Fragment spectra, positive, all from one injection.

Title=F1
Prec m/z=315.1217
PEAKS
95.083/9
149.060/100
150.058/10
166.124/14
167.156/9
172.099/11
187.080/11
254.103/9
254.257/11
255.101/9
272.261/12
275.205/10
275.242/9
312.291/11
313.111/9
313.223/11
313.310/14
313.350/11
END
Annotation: Tentative composition C18H19O5+. A better scan would help confirm this. Much of the strong signal is not assigned to this ion. RT 486 s.

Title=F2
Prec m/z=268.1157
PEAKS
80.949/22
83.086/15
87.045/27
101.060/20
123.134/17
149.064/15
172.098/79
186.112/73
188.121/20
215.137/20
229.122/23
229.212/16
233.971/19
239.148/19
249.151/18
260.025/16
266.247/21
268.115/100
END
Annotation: Fragments with one fitting formula: 87.045 C4H7O2+, 83.086 C6H11+. Formula: undetermined. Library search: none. RT 475 s.

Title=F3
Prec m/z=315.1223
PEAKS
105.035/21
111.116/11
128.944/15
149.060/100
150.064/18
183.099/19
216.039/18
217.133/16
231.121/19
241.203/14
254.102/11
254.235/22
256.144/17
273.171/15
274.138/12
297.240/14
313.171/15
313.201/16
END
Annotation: Tentative composition C18H19O5+. A better scan would help confirm this. Much of the strong signal is not assigned to this ion. RT 504 s.

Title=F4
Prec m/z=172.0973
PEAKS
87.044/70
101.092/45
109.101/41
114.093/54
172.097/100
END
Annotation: Tentative composition C8H14NO3+. RT 482 s.

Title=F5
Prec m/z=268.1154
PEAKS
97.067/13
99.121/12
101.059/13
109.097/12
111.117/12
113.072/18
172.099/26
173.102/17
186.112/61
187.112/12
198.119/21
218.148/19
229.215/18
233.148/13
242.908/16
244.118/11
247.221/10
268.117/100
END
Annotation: Fragments with one fitting formula: 111.117 C8H15+. Formula: undetermined. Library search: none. RT 469 s.

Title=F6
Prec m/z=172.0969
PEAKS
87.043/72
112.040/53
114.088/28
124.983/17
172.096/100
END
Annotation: Ion C8H14NO3+, likely [M+H]+ of C8H13NO3; structure open. RT 507 s.
Annotated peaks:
- 87.043: C4H7O2+
- 112.040: C5H6NO2+
- 172.096: C8H14NO3+ precursor

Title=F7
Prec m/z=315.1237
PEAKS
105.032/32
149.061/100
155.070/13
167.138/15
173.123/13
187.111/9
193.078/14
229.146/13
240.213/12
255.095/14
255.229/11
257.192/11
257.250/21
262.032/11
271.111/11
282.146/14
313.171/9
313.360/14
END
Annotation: Likely Diethylene glycol dibenzoate, O=C(OCCOCCOC(=O)c1ccccc1)c1ccccc1 (C18H18O5, [M+H]+). Much of the strong signal is not assigned to this ion. RT 469 s.

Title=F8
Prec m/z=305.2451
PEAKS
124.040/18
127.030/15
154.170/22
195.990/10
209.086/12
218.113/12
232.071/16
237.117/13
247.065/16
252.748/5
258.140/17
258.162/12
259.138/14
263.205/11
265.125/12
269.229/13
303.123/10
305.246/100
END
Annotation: Ion formula C18H34NaO2+; adduct and structure open. Another ion of the same compound would help confirm this. RT 472 s.

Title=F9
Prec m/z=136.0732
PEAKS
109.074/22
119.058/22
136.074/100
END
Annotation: Tentative composition C6H11NNaO+. A better scan would help confirm this. RT 505 s.

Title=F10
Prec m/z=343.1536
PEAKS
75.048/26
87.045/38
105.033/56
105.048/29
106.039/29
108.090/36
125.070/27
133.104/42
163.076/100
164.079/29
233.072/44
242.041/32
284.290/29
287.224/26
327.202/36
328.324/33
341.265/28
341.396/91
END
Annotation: Tentative composition C20H23O5+. Much of the strong signal is not assigned to this ion. RT 483 s.

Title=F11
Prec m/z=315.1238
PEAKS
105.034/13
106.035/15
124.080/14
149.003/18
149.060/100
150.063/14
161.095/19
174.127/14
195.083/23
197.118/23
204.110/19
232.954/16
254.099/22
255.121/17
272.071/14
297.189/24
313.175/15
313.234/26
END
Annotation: Tentative composition C18H19O5+. A better scan would help confirm this. Much of the strong signal is not assigned to this ion. RT 503 s.

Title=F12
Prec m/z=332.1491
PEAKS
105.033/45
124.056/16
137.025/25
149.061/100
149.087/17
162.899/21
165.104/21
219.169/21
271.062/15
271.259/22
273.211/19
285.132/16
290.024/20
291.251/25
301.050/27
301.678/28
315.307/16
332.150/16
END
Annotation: Tentative composition C18H22NO5+. RT 488 s.

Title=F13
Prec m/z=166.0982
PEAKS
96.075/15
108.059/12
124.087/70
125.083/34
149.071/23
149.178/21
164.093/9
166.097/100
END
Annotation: Ion C8H12N3O+, likely [M+H]+ of C8H11N3O; structure open. A better scan would help confirm this. RT 486 s.
Annotated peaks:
- 124.087: C6H10N3+
- 149.071: C8H9N2O+
- 166.097: C8H12N3O+ precursor

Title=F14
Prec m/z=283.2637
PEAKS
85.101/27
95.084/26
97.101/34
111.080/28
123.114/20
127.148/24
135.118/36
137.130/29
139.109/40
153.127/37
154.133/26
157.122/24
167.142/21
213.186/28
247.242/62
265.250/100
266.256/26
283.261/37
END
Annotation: Ion formula C18H35O2+; adduct and structure open. Class: Fatty Acyls. RT 473 s.
Annotated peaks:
- 85.101: C6H13+
- 97.101: C7H13+
- 111.080: C7H11O+
- 127.148: C9H19+
- 135.118: C10H15+
- 153.127: C10H17O+
- 157.122: C9H17O2+
- 167.142: C11H19O+
- 213.186: C13H25O2+
- 247.242: C18H31+
- 283.261: C18H35O2+ precursor

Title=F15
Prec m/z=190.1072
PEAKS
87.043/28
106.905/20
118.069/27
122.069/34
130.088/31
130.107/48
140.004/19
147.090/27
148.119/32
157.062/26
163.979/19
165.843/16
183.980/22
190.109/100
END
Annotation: Ion formula C8H16NO4+; adduct and structure open. A better scan would help confirm this. RT 487 s.

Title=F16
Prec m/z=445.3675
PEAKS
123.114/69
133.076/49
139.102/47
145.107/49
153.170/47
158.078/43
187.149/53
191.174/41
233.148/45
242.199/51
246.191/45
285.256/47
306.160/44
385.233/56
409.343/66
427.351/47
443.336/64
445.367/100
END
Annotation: Tentative composition C29H49O3+. Much of the strong signal is not assigned to this ion. RT 483 s.

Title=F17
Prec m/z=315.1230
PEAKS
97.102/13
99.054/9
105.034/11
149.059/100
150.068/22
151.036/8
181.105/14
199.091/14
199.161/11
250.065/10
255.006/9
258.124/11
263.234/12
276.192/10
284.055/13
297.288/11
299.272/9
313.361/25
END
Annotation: Tentative composition C18H19O5+. RT 485 s.
Annotated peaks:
- 97.102: C7H13+
- 105.034: C7H5O+
- 149.059: C9H9O2+
Chance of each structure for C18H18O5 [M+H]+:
- Diethylene glycol dibenzoate, O=C(OCCOCCOC(=O)c1ccccc1)c1ccccc1, p=0.43
- something else, p=0.57

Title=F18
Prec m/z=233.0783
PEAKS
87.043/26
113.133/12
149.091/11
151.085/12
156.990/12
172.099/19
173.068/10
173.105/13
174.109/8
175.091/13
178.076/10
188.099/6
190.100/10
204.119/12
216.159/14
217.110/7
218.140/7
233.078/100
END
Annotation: Fragments with one fitting formula: 87.043 C4H7O2+. Formula: undetermined. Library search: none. RT 501 s.

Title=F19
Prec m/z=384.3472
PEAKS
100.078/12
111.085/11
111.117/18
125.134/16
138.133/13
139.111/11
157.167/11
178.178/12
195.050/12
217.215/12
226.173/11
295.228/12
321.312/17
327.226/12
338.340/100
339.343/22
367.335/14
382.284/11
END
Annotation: Ion formula C23H46NO3+; adduct and structure open. Much of the strong signal is not assigned to this ion. RT 473 s.

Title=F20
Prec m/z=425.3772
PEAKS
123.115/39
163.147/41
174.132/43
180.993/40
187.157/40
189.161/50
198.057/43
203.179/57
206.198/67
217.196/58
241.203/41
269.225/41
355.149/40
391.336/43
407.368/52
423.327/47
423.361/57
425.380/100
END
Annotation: Tentative composition C30H49O+. Much of the strong signal is not assigned to this ion. RT 507 s.

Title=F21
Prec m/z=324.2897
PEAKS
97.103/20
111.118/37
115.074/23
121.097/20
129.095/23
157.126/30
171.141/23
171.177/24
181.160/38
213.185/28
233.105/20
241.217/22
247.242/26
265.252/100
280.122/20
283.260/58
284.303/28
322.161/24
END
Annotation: Tentative composition C20H38NO2+. Much of the strong signal is not assigned to this ion. RT 478 s.

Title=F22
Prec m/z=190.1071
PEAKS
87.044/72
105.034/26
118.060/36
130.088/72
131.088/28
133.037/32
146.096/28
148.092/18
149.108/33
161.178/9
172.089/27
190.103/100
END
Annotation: Fragments with one fitting formula: 130.088 C6H12NO2+, 87.044 C4H7O2+. Formula: undetermined. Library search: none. RT 489 s.

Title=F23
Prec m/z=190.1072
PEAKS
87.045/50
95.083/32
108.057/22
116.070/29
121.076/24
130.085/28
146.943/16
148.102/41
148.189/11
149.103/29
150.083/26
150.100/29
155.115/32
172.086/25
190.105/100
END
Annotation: Mass differences fit C2H4O2 to 130.085. Fragments with one fitting formula: 116.070 C5H10NO2+, 87.045 C4H7O2+. Formula: undetermined. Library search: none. RT 490 s.

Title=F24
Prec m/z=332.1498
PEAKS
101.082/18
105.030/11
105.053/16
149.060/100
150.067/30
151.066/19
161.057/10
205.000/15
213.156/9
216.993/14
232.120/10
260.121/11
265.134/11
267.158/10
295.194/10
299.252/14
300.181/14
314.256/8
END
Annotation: Tentative composition C18H22NO5+. RT 481 s.
Annotated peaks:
- 149.060: C9H9O2+
- 232.120: C10H18NO5+
Chance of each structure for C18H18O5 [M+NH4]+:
- Diethylene glycol dibenzoate, O=C(OCCOCCOC(=O)c1ccccc1)c1ccccc1, p=0.14
- something else, p=0.86

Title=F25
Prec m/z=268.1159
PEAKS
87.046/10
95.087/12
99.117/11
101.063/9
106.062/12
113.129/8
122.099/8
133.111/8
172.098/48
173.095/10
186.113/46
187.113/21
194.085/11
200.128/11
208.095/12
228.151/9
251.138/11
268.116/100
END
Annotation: Mass differences fit C2H4O2 to 208.095, C6H10O5 to 106.062. Fragments with one fitting formula: 99.117 C7H15+. Ranked ion formulas (unconfirmed): C13H18NO5+, score 0.13. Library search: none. RT 511 s.

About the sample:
Source: Homo sapiens
Mass spectrometer: maXis (Bruker Daltonics maXis series)
Preparation in this study: Stool swab extraction in 96-well plates; C18 reversed-phase LC-MS/MS, positive mode, maXis QTOF.
Run details: material: human stool
Study: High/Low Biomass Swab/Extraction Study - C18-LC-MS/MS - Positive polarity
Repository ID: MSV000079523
